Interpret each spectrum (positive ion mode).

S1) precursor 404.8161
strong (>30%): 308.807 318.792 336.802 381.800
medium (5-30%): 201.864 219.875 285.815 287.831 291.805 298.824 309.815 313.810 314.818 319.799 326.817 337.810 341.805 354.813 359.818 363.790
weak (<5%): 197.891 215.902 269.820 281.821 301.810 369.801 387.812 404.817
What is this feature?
Likely inorganic or metal-containing ion. Eluted at 13.2 min.

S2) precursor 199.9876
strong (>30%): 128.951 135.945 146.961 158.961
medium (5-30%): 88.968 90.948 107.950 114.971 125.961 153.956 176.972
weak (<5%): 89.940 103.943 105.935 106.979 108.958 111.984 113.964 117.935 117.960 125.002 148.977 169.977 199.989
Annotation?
Likely inorganic or metal-containing ion. Eluted at 7.1 min.

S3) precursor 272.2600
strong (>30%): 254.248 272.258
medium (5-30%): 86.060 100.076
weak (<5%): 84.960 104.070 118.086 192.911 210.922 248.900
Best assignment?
Likely formula C16H33NO2 ([M+H]+, ion C16H34NO2+). Eluted at 9.1 min.
Possible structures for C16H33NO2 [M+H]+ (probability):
CCCCCCCCCCCCN1CCOC(O)C1 (in silico) 0.11
not listed 0.89
Annotated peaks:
86.060 C4H8NO+
100.076 C5H10NO+
254.248 C16H32NO+ (loss of H2O)
272.258 precursor

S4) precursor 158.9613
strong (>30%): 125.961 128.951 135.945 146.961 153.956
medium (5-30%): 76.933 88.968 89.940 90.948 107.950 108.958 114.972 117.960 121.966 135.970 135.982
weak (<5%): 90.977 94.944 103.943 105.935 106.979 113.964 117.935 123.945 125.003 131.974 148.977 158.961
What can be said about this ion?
Likely inorganic or metal-containing ion. Eluted at 9.4 min.

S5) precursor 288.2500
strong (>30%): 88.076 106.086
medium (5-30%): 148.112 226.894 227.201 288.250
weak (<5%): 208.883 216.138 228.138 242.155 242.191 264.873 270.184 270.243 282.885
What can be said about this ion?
No formula scored well. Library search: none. Eluted at 9.7 min.

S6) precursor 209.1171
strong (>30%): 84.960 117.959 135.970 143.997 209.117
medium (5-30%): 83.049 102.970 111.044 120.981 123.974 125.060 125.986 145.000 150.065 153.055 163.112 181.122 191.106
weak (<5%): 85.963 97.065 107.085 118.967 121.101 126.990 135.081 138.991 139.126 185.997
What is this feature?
The ion is C12H17O3+. Some main peaks are unassigned, so the spectrum may be mixed. Eluted at 9.3 min.

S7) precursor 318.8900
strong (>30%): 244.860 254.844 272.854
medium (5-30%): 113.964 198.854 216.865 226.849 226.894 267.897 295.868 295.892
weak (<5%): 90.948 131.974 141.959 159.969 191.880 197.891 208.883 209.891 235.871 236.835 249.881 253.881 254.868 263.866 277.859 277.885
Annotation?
Likely inorganic or metal-containing ion. Eluted at 13.2 min.

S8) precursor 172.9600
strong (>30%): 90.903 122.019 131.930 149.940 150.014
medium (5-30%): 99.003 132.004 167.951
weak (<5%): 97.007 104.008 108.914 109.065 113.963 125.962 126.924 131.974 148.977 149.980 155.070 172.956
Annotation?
Likely inorganic or metal-containing ion. Eluted at 7.1 min.

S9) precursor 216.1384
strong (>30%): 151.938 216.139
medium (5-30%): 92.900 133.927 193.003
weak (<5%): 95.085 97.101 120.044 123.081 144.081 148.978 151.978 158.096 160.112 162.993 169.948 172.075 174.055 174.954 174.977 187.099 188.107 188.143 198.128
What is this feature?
Likely inorganic or metal-containing ion. Eluted at 9.3 min.

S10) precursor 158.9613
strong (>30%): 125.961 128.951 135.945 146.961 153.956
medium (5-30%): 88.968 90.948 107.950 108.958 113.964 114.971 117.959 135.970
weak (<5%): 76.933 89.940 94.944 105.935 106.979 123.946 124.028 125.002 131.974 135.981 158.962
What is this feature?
Likely inorganic or metal-containing ion. Eluted at 6.9 min.

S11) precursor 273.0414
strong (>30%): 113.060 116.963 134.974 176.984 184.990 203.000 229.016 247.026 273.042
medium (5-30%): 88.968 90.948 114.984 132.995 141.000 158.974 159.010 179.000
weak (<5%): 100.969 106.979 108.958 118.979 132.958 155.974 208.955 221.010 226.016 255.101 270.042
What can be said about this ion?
Reads as iron adduct ion (FeC10H17O5+). Eluted at 8.6 min.

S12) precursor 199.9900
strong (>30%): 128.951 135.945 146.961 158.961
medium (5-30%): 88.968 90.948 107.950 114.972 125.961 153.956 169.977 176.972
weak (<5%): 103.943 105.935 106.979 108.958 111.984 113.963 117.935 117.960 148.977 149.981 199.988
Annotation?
Likely inorganic or metal-containing ion. Eluted at 9.4 min.

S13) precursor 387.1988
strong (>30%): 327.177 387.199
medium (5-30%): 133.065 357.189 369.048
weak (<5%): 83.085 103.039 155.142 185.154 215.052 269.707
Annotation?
Neutral losses: CH2O to 357.189, C2H4O2 to 327.177. Formula candidates: C23H31O3S+ (80% of fragment height); C17H32NaO8+ (80% of fragment height). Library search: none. Eluted at 10.4 min.

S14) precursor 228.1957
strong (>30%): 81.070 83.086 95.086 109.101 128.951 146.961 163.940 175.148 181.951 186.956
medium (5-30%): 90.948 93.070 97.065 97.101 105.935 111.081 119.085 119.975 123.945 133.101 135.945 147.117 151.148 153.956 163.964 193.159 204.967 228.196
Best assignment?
The ion is C13H26NO2+. Eluted at 9.3 min.
Annotated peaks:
81.070 C6H9+
83.086 C6H11+
93.070 C7H9+
95.086 C7H11+
97.065 C6H9O+
97.101 C7H13+
109.101 C8H13+
111.081 C7H11O+
119.085 C9H11+
133.101 C10H13+ (loss of C3H13NO2)
147.117 C11H15+ (loss of C2H11NO2)
151.148 C11H19+ (loss of C2H7NO2)
175.148 C13H19+ (loss of 2 H2O + NH3)
193.159 C13H21O+ (loss of H2O + NH3)
228.196 precursor

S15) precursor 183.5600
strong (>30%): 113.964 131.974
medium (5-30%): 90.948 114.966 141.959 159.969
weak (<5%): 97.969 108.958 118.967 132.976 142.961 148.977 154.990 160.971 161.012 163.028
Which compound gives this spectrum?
Likely inorganic or metal-containing ion. Eluted at 8.6 min.

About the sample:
Source given for the study: environmental samples
MS platform: Q Exactive
Method: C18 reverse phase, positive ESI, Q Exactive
Material: seawater dissolved organic matter
Extract: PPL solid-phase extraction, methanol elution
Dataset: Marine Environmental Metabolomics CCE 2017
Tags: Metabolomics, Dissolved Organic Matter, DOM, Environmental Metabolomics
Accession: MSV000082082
